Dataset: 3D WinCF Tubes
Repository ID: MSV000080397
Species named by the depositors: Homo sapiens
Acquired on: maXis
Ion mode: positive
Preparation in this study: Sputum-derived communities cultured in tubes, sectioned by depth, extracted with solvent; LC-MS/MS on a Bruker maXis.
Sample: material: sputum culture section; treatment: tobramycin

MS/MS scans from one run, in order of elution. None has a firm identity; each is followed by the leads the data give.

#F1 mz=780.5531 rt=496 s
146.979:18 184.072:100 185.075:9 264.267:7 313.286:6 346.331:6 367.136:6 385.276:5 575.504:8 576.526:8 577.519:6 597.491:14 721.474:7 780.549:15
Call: Ion C44H79NO8P+, likely [M+H]+ of C44H78NO8P; structure open. Likely class: Glycerophospholipids. Estimated probability 0.81.
Fragment ions: 780.549 C44H79NO8P+ (precursor); 721.474 C41H70O8P+ (loss of C3H9N); 577.519 C37H69O4+; 575.504 C37H67O4+; 346.331 C20H44NO3+; 313.286 C23H37+; 264.267 C18H34N+

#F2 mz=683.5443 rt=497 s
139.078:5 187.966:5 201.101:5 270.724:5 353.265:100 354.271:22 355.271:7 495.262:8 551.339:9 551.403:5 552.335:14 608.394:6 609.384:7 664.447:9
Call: Tentative composition C38H76NaO8+. This scan alone may not settle the call. Estimated probability 0.81.

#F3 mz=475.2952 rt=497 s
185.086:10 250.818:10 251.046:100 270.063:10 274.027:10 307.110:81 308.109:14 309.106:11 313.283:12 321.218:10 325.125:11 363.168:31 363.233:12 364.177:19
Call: Tentative composition C28H44O4P+. This scan alone may not settle the call. Estimated probability 0.82.
Structure candidates for C28H43O4P [M+H]+, most likely first: CC(C)(C)CC(C)(C)c1ccc(OP(=O)(O)Oc2ccc(C(C)(C)CC(C)(C)C)cc2)cc1 (19%); bis(4-tert-butylphenyl) 2-ethylhexyl phosphate, CCCCC(CC)COP(=O)(Oc1ccc(C(C)(C)C)cc1)Oc1ccc(C(C)(C)C)cc1 (14%); bis(2,4-ditert-butylphenyl) hydrogen phosphate, CC(C)(C)c1ccc(OP(=O)(O)Oc2ccc(C(C)(C)C)cc2C(C)(C)C)c(C(C)(C)C)c1 (3%); something else (64%)
Fragment ions: 363.168 C20H28O4P+ (loss of C8H16); 307.110 C16H20O4P+ (loss of C12H24); 251.046 C12H12O4P+

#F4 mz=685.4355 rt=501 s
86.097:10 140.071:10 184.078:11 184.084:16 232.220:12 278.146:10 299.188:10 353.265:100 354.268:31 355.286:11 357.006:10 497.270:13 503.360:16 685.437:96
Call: By mass alone: 140.071 C7H10NO2+, 86.097 C5H12N+.

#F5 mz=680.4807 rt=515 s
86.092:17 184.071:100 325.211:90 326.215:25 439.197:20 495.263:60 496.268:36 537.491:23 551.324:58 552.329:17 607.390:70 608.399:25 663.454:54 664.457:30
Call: Tentative composition C42H67NO4P+. This scan alone may not settle the call.

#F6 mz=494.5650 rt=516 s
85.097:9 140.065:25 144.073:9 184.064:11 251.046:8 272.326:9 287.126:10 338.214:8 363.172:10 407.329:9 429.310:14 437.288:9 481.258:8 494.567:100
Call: Tentative composition C34H72N+. This scan alone may not settle the call.

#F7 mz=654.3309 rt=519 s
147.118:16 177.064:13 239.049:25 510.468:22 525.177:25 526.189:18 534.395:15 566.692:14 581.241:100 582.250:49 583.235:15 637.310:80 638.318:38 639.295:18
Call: Tentative composition C33H54NO8P2+. The call may need more than this one scan.

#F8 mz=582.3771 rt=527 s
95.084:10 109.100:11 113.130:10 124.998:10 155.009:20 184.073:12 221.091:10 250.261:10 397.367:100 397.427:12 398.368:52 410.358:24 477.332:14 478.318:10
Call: Probably LPS 22:0, C28H56NO9P, as [M+H]+. Estimated probability 0.74.
Fragment ions: 478.318 C27H44NO6+ (loss of CH13O3P); 477.332 C25H50O6P+ (loss of C3H7NO3); 410.358 C25H48NO3+ (loss of C3H9O6P); 397.367 C25H49O3+ (loss of C3H8NO6P); 155.009 C3H8O5P+; 124.998 C2H6O4P+; 109.100 C8H13+; 95.084 C7H11+

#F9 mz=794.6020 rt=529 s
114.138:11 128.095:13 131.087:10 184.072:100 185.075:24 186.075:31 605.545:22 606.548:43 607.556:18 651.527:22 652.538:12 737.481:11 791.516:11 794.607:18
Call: Ion C46H85NO7P+, likely [M+H]+ of C46H84NO7P; structure open. This scan alone may not settle the call. Estimated probability 0.77.
Fragment ions: 794.607 C46H85NO7P+ (precursor); 652.538 C39H75NO4P+ (loss of C7H10O3)

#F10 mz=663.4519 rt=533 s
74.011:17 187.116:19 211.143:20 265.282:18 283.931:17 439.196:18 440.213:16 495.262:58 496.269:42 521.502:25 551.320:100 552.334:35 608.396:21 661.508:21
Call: Tentative composition C42H64O4P+. This scan alone may not settle the call. Some main peaks are unassigned, so the spectrum may be mixed.

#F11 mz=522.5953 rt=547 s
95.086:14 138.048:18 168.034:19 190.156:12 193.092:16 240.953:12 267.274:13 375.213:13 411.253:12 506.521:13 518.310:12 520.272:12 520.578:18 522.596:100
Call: Tentative composition C36H76N+. This scan alone may not settle the call. Some main peaks are unassigned, so the spectrum may be mixed.

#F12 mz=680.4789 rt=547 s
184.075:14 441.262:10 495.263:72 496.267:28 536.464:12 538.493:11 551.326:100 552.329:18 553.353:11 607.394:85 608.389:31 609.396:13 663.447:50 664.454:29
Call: Tentative composition C42H67NO4P+. Likely class: Organic phosphoric acids and derivatives. Estimated probability 0.57.
Fragment ions: 663.447 C42H64O4P+ (loss of NH3); 608.389 C37H55NO4P+ (loss of C5H12); 607.394 C38H56O4P+ (loss of C4H11N); 551.326 C34H48O4P+ (loss of C8H19N); 538.493 C37H64NO+ (loss of C5H3O3P); 495.263 C30H40O4P+ (loss of C12H27N)

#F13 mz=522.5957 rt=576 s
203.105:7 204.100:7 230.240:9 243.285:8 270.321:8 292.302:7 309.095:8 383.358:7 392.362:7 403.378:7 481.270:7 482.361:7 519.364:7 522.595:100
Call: Tentative composition C36H76N+. This scan alone may not settle the call.

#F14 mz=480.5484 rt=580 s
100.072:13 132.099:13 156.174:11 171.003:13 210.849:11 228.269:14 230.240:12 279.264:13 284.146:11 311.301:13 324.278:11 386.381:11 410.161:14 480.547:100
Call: Tentative composition C33H70N+. This scan alone may not settle the call. Some main peaks are unassigned, so the spectrum may be mixed.

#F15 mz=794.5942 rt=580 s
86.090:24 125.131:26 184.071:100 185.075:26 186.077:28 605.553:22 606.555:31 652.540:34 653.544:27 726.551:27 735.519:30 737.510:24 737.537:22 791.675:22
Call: Losses from the precursor: C3H9N to 735.519. By mass alone: 125.131 C9H17+.

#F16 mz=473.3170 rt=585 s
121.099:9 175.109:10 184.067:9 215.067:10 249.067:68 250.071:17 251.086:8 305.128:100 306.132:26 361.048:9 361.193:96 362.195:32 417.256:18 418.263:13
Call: Ion C29H46O3P+, likely [M+H]+ of C29H45O3P; structure open. Likely class: Benzene and substituted derivatives. Estimated probability 0.90.
Structure candidates for C29H45O3P [M+H]+, most likely first: CC(C)(C)c1ccc(OP(C)(=O)Oc2ccc(C(C)(C)C)cc2C(C)(C)C)c(C(C)(C)C)c1 (25%); bis(2,4-ditert-butylphenyl) methyl phosphite, COP(Oc1ccc(C(C)(C)C)cc1C(C)(C)C)Oc1ccc(C(C)(C)C)cc1C(C)(C)C (14%); Cc1cc(C(C)(C)C)c(OP(O)Oc2ccc(C(C)(C)C)cc2C(C)(C)C)c(C(C)(C)C)c1 (11%); something else (50%)
Fragment ions: 417.256 C25H38O3P+ (loss of C4H8); 361.193 C21H30O3P+ (loss of C8H16); 305.128 C17H22O3P+ (loss of C12H24); 249.067 C13H14O3P+; 121.099 C9H13+

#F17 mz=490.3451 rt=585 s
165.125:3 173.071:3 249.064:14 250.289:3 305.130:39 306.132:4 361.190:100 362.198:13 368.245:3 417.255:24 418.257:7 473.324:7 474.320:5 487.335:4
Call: Tentative composition C31H44N3O2+. This scan alone may not settle the call. Estimated probability 0.81.
Fragment ions: 417.255 C27H33N2O2+ (loss of C4H11N); 361.190 C23H25N2O2+ (loss of C8H19N); 305.130 C19H17N2O2+ (loss of C12H27N); 249.064 C15H9N2O2+

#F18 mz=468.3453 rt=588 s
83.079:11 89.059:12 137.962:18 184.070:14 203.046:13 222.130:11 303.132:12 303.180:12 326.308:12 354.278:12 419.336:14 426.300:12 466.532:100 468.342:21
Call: Composition C28H47NNaO3+; not identified further. This ion alone may not settle the call. Some main peaks are unassigned, so the spectrum may be mixed.

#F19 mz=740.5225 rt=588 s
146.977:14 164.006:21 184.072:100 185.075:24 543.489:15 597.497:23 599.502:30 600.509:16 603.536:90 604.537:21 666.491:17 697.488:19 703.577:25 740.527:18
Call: Tentative composition C41H75NO8P+. Likely class: Glycerophospholipids. Estimated probability 0.85.
Fragment ions: 740.527 C41H75NO8P+ (precursor); 603.536 C39H71O4+ (loss of C2H4NO4P); 600.509 C35H71NO4P+ (loss of C6H4O4); 599.502 C39H67O4+ (loss of C2H8NO4P); 597.497 C36H70O4P+ (loss of C5H5NO4)

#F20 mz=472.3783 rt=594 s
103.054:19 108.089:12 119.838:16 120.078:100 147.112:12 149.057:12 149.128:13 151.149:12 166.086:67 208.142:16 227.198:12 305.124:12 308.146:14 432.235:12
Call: Tentative composition C30H50NO3+. This scan alone may not settle the call. Estimated probability 0.80.
Fragment ions: 227.198 C14H27O2+; 166.086 C9H12NO2+; 103.054 C8H7+

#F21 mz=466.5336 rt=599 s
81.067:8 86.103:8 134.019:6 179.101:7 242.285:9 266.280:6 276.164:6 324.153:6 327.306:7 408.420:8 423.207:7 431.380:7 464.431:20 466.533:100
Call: Tentative composition C32H68N+.

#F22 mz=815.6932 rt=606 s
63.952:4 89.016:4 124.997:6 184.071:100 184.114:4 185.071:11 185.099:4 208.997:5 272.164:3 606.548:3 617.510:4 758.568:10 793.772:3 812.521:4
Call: Probably SM 42:1;O2, C47H95N2O6P, as [M+H]+. Estimated probability 0.74.
Fragment ions: 124.997 C4HN2O3+

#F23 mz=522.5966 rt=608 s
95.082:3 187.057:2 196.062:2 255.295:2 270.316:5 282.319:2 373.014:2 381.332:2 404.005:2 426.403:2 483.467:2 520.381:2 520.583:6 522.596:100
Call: Tentative composition C36H76N+.

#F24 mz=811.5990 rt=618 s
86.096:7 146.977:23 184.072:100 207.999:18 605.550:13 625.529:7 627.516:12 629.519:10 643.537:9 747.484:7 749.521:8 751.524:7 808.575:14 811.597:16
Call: Tentative composition C45H84N2O8P+. Estimated probability 0.57.
Fragment ions: 811.597 C45H84N2O8P+ (precursor); 751.524 C43H76O8P+ (loss of C2H8N2); 749.521 C42H74N2O7P+ (loss of C3H10O); 207.999 C5H7NO6P+; 86.096 C5H12N+

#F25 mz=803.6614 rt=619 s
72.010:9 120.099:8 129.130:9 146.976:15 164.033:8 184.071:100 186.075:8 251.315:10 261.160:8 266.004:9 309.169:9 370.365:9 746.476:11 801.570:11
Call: A weak lead: SM 40:0;O4, C45H93N2O8P, [M+H-H2O]+. Estimated probability 0.57.
Fragment ions: 370.365 C23H48NO2+; 164.033 C8H6NO3+

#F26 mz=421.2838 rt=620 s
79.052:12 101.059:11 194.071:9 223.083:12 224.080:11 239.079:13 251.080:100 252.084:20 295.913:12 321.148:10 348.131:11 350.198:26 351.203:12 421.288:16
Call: Ion C27H37N2O2+, likely [M+H]+ of C27H36N2O2; structure open. Estimated probability 0.80.
Structure candidates for C27H36N2O2 [M+H]+, most likely first: CCCCC(CC)CNc1ccc(NCCC(C)C)c2c1C(=O)c1ccccc1C2=O (20%); 1-(2-ethylhexylamino)-4-(pentylamino)anthracene-9,10-dione, CCCCCNc1ccc(NCC(CC)CCCC)c2c1C(=O)c1ccccc1C2=O (15%); something else (65%)
Fragment ions: 421.288 C27H37N2O2+ (precursor); 251.080 C15H11N2O2+ (loss of C12H26); 239.079 C14H11N2O2+ (loss of C13H26); 101.059 C5H9O2+

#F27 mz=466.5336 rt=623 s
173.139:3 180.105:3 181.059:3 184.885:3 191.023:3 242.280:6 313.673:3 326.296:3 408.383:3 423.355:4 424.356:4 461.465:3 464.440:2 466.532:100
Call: Tentative composition C32H68N+. This scan alone may not settle the call.

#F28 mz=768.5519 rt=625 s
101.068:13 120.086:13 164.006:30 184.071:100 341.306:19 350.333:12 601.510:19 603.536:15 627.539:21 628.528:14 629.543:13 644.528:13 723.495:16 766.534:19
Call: Tentative composition C43H79NO8P+. Likely class: Glycerophospholipids. Estimated probability 0.74.
Fragment ions: 723.495 C41H72O8P+ (loss of C2H7N); 628.528 C40H70NO4+ (loss of C3H9O4P); 603.536 C39H71O4+ (loss of C4H8NO4P)

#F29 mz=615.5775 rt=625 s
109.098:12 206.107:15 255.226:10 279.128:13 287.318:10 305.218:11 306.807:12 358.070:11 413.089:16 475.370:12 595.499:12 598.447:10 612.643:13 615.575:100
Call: Tentative composition C38H76N2NaO2+. This ion alone may not settle the call.
